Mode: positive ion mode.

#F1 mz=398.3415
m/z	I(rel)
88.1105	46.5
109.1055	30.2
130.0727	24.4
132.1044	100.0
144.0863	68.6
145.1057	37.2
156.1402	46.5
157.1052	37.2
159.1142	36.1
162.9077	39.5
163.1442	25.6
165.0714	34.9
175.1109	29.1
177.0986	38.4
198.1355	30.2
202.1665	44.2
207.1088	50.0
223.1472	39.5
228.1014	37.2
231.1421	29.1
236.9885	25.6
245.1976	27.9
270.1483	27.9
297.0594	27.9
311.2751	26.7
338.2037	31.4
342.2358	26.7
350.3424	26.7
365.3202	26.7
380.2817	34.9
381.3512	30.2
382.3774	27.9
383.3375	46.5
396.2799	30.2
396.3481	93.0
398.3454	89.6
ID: Ion formula probably C27H44NO+. A better scan would help confirm this. Much of the strong signal is not assigned to this ion. tR 641 s.

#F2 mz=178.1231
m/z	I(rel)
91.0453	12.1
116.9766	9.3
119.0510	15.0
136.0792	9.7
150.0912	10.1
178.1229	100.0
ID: Ion formula probably C11H16NO+. tR 642 s.

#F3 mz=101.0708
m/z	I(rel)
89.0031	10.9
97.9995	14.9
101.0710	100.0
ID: Ion formula probably C4H9N2O+. A better scan would help confirm this. tR 643 s.

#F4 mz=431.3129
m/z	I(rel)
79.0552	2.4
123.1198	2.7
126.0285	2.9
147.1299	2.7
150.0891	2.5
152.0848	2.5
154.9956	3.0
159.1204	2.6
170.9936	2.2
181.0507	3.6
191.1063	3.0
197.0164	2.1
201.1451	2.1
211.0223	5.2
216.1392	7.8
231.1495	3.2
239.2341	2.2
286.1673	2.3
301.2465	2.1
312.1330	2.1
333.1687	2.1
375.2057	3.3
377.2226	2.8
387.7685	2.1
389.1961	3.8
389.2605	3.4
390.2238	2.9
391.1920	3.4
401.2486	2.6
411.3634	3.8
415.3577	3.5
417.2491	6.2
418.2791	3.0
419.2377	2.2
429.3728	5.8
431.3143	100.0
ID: Ion formula probably C25H44NaO4+. This ion alone may not settle the call. tR 644 s.

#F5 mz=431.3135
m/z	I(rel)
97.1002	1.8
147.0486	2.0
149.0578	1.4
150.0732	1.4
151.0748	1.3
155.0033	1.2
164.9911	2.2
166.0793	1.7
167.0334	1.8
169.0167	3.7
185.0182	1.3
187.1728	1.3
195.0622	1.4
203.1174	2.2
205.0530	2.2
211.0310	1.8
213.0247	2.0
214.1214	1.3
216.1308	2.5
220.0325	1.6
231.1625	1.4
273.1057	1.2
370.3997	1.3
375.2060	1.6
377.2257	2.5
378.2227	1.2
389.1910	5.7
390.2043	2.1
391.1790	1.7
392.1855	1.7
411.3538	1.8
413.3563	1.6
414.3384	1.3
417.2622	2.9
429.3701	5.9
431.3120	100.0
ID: Ion formula probably C25H44NaO4+. This ion alone may not settle the call. tR 646 s.

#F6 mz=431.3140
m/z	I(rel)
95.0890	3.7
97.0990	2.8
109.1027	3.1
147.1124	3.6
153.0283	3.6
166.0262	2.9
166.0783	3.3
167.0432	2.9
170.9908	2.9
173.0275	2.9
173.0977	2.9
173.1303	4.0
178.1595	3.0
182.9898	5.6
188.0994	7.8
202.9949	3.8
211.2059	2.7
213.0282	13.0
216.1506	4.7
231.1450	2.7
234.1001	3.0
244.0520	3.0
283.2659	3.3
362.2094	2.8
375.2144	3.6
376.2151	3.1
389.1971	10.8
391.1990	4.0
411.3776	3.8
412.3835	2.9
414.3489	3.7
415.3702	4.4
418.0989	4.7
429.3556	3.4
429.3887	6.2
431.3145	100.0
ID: Ion formula probably C25H44NaO4+. This ion alone may not settle the call. tR 647 s.

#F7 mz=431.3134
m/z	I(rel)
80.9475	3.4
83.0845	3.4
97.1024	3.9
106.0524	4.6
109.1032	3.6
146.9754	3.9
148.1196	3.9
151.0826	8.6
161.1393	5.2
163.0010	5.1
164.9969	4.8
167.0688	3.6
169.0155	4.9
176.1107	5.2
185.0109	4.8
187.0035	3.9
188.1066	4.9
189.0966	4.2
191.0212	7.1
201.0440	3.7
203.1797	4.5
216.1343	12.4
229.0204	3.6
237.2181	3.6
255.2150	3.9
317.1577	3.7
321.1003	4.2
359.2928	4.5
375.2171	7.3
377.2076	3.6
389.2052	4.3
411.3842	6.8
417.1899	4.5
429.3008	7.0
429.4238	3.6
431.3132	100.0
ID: Ion formula probably C25H44NaO4+. This ion alone may not settle the call. tR 648 s.

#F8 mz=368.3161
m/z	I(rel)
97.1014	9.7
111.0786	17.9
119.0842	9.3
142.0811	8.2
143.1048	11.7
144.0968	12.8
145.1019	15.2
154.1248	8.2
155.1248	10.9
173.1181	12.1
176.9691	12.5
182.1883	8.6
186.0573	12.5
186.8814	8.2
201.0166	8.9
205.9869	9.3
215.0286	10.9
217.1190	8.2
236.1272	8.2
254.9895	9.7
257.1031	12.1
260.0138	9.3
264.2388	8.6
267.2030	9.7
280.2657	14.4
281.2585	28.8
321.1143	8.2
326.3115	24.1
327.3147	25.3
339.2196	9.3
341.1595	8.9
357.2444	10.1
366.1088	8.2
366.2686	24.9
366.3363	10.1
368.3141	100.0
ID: By mass alone: 173.1181 C9H17O3+, 145.1019 C11H13+, 97.1014 C7H13+. tR 649 s.

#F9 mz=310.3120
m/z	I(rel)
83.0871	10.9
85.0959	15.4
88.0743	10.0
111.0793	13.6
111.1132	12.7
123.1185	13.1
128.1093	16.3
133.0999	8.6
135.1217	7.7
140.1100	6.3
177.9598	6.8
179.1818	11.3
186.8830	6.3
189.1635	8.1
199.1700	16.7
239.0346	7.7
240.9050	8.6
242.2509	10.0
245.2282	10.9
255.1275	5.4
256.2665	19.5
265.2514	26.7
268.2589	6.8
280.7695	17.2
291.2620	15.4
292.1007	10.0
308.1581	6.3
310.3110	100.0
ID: Ion formula probably C20H40NO+. A better scan would help confirm this. tR 649 s.

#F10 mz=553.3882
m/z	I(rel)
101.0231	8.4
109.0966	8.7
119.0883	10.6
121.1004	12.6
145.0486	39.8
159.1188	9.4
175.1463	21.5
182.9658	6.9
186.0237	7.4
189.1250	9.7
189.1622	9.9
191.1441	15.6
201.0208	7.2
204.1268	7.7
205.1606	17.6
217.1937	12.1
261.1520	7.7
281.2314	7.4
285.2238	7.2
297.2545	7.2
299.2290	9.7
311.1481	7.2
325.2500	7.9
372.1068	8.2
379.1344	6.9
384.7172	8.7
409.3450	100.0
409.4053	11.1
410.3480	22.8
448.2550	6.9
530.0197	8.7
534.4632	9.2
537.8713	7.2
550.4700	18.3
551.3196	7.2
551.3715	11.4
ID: Ion formula probably C35H53O5+. tR 649 s.

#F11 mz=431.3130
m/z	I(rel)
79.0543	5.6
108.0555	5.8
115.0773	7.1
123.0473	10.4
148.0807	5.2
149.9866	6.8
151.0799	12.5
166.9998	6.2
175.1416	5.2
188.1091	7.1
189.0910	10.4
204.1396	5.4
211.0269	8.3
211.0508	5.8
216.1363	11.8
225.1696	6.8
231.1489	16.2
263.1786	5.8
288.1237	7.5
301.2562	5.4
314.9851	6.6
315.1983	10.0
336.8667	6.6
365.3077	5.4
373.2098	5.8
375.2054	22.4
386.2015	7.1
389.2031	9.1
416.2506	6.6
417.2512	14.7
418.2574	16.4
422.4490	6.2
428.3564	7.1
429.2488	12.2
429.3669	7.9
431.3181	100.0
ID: By mass alone: 108.0555 C5H6N3+, 79.0543 C6H7+. tR 650 s.

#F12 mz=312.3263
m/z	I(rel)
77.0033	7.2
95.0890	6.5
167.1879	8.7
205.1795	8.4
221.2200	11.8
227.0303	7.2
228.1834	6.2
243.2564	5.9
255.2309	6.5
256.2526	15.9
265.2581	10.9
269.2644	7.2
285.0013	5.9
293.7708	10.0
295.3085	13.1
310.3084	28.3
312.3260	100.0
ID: Ion formula probably C20H42NO+. A better scan would help confirm this. tR 653 s.

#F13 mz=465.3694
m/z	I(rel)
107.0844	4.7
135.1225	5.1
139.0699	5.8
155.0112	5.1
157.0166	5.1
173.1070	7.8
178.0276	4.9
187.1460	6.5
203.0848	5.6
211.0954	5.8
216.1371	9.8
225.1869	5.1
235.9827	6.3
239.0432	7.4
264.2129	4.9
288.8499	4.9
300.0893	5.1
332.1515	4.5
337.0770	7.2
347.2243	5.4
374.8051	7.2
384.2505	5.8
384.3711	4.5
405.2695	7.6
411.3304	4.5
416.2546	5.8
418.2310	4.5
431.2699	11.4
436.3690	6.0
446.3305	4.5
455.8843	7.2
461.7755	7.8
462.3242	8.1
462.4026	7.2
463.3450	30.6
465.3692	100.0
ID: Ion formula probably C30H50NaO2+. This ion alone may not settle the call. tR 654 s.

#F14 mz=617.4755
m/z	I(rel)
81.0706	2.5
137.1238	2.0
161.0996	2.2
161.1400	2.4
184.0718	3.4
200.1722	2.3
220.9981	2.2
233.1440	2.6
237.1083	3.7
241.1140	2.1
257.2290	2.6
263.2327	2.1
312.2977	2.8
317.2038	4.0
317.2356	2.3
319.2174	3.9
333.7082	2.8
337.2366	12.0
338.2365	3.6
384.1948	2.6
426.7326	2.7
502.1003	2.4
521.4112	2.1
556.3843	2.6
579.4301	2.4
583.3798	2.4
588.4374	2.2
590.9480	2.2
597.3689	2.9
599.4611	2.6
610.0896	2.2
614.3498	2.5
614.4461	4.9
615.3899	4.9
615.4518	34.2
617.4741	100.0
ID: Ion formula probably C36H66NaO6+. tR 655 s.

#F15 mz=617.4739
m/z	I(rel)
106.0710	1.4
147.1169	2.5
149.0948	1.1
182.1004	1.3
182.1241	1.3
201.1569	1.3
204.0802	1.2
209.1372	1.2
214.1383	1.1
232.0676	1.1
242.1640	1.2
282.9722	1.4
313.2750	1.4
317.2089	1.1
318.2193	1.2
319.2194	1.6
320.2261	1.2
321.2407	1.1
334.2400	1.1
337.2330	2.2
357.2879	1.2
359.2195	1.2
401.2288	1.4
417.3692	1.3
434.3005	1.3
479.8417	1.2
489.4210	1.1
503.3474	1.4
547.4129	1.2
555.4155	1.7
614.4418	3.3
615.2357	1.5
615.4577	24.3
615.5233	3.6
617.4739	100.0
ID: Ion formula probably C36H66NaO6+. A better scan would help confirm this. tR 656 s.

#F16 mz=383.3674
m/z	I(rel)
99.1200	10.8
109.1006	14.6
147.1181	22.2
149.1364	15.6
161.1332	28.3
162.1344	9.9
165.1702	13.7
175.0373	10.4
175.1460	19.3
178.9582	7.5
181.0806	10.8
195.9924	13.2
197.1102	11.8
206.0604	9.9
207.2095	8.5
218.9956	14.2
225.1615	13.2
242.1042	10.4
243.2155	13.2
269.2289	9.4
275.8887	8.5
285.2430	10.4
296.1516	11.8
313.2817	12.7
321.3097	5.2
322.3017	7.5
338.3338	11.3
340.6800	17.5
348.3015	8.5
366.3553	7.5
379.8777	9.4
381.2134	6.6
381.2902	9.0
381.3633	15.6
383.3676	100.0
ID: Ion formula probably C28H47+. A better scan would help confirm this. tR 656 s.

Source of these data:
Organism: Mus musculus
Mass spectrometer: maXis
Sample metadata: treatment: normal chow diet; health: FVB none; time: 5 months; strain: FVB; extract: ethanol-water (9:1); material: feces; antibiotics: none; method: reverse phase C18, ESI positive, maXis Impact HD
Study: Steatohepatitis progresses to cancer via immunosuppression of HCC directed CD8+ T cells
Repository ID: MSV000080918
